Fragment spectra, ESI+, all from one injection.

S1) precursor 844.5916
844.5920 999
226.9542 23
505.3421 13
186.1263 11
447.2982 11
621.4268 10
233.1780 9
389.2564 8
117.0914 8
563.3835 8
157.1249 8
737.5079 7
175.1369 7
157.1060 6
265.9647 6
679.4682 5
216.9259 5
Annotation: Ion formula probably C49H83NO8P+. A better scan would help confirm this. RT 598 s.

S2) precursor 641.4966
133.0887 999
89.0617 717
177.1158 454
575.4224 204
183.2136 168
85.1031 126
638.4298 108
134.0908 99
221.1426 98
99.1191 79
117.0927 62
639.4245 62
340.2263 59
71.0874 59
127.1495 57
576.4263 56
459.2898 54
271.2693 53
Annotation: Fragments with one fitting formula: 127.1495 C9H19+, 117.0927 C6H13O2+. RT 449 s.

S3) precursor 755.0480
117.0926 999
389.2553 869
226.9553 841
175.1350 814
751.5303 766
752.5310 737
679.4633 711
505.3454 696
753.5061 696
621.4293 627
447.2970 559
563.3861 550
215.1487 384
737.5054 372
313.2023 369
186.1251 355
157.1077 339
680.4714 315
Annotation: Fragments with one fitting formula: 117.0926 C6H13O2+. RT 560 s.

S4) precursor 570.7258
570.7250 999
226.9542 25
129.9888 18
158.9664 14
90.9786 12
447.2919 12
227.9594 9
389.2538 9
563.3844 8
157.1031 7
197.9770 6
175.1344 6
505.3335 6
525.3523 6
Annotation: Reads as inorganic or metal-containing ion. A better scan would help confirm this. Estimated probability 0.78. RT 599 s.

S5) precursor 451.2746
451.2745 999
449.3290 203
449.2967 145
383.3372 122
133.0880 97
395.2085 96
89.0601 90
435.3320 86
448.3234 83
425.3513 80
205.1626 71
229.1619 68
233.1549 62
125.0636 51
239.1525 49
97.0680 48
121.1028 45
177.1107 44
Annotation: Fragments with one fitting formula: 121.1028 C9H13+, 89.0601 C4H9O2+. Possible markers: 89.0601 (polyethylene glycol unit). RT 467 s.

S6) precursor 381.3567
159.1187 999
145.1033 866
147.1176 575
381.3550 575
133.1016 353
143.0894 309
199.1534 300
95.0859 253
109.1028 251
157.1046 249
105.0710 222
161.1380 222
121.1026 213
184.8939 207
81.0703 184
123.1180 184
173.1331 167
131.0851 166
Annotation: Fragments with one fitting formula: 173.1331 C13H17+, 159.1187 C12H15+, 147.1176 C11H15+, 133.1016 C10H13+, 123.1180 C9H15+, 121.1026 C9H13+, 109.1028 C8H13+, 105.0710 C8H9+, 95.0859 C7H11+, 81.0703 C6H9+. RT 535 s.

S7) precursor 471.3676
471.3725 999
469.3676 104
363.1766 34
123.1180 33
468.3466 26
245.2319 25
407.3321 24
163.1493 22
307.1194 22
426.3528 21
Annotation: Ion formula probably C27H51O6+. RT 505 s.

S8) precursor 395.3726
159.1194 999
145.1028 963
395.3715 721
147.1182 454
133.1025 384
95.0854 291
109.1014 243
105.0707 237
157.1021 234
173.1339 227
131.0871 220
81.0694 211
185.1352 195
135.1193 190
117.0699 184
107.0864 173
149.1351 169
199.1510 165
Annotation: Fragments with one fitting formula: 173.1339 C13H17+, 157.1021 C12H13+, 147.1182 C11H15+, 145.1028 C11H13+, 133.1025 C10H13+, 131.0871 C10H11+, 117.0699 C9H9+, 109.1014 C8H13+, 107.0864 C8H11+, 105.0707 C8H9+, 95.0854 C7H11+. RT 552 s.

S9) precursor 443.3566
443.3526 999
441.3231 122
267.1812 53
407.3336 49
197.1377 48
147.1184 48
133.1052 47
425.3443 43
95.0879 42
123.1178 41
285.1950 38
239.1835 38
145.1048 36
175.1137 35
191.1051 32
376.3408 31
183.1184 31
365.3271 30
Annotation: Fragments with one fitting formula: 147.1184 C11H15+, 123.1178 C9H15+. RT 470 s.

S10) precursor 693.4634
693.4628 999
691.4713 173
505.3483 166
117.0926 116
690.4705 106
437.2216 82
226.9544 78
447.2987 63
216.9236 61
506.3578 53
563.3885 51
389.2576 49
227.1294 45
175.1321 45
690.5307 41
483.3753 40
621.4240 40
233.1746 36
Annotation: Fragments with one fitting formula: 117.0926 C6H13O2+. RT 538 s.

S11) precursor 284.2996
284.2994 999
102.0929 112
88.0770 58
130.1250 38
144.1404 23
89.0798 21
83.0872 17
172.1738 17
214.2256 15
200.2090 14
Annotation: No confident match or formula. RT 505 s.

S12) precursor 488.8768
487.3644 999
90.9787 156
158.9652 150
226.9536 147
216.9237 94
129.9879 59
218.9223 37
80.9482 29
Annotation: Reads as inorganic or metal-containing ion. Estimated probability 0.80. RT 659 s.

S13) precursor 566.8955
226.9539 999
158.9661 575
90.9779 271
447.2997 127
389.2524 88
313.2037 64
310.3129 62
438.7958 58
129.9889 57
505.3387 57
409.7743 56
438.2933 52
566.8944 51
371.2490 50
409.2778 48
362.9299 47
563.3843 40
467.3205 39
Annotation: Reads as inorganic or metal-containing ion. Estimated probability 0.80. RT 602 s.

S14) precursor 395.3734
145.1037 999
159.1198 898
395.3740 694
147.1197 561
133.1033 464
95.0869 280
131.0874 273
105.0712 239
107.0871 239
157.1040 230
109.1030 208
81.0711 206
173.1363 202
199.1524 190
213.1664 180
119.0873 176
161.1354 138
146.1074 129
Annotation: Fragments with one fitting formula: 131.0874 C10H11+, 119.0873 C9H11+, 107.0871 C8H11+, 105.0712 C8H9+, 95.0869 C7H11+, 81.0711 C6H9+. RT 462 s.

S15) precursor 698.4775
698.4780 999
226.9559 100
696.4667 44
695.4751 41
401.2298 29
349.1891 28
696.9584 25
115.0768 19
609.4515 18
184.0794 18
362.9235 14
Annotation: Ion formula probably C36H70NNaO8P+. A better scan would help confirm this. RT 544 s.

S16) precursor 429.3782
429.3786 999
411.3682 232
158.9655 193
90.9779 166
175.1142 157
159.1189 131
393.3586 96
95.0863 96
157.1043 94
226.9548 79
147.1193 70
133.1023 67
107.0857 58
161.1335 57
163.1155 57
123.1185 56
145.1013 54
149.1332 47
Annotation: Precursor loses H2O to 411.3682, 2 H2O to 393.3586. Fragments with one fitting formula: 161.1335 C12H17+, 159.1189 C12H15+, 149.1332 C11H17+, 133.1023 C10H13+, 123.1185 C9H15+, 107.0857 C8H11+, 95.0863 C7H11+. RT 565 s.

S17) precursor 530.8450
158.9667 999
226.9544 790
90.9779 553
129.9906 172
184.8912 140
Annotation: Reads as salt cluster ion (C5H9O12Cl2Na7K+). Estimated probability 0.85. RT 606 s.

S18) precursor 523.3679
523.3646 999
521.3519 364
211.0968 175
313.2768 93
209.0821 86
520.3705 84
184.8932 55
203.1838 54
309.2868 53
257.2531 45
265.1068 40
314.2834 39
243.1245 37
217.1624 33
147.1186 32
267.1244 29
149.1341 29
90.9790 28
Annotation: Fragments with one fitting formula: 149.1341 C11H17+, 147.1186 C11H15+. RT 508 s.

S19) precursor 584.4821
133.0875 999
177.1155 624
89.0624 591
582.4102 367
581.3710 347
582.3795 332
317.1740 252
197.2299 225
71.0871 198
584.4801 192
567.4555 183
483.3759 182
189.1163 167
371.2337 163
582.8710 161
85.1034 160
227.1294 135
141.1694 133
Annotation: Precursor loses NH3 to 567.4555. Fragments with one fitting formula: 133.0875 C6H13O3+, 71.0871 C5H11+. Possible markers: 133.0875 (polyethylene glycol unit). RT 480 s.

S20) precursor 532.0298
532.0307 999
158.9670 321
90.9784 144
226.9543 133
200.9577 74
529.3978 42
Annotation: Reads as inorganic or metal-containing ion. Estimated probability 0.80. RT 573 s.

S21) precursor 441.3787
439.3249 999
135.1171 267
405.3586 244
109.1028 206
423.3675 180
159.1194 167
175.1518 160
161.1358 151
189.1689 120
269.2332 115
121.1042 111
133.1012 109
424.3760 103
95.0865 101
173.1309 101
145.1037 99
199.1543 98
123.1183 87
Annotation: Precursor loses 2 H2O to 405.3586. Fragments with one fitting formula: 135.1171 C10H15+, 133.1012 C10H13+, 123.1183 C9H15+, 109.1028 C8H13+, 95.0865 C7H11+. RT 498 s.

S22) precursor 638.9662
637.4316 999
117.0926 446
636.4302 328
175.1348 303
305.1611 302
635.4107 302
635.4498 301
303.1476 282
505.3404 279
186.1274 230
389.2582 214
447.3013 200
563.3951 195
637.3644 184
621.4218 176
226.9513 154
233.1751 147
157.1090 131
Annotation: Fragments with one fitting formula: 117.0926 C6H13O2+. RT 511 s.

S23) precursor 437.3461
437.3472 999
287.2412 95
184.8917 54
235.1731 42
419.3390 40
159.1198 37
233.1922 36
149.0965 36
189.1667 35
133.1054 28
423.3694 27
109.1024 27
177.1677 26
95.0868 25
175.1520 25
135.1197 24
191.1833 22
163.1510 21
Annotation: Precursor loses H2O to 419.3390. Fragments with one fitting formula: 109.1024 C8H13+, 95.0868 C7H11+. RT 531 s.

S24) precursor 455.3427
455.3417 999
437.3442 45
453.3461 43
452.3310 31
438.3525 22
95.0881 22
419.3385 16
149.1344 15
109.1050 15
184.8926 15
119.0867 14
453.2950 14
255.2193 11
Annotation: Fragments with one fitting formula: 149.1344 C11H17+, 119.0867 C9H11+. RT 502 s.

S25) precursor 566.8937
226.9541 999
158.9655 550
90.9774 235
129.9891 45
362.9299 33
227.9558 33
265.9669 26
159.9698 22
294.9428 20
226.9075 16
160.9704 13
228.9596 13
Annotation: Reads as inorganic or metal-containing ion. Estimated probability 0.80. RT 639 s.

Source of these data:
Species named by the depositors: Mus musculus
Acquired on: impact
Preparation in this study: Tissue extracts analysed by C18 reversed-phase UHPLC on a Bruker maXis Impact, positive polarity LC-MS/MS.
Method: C18 RP-UHPLC positive maXis Impact
Tags: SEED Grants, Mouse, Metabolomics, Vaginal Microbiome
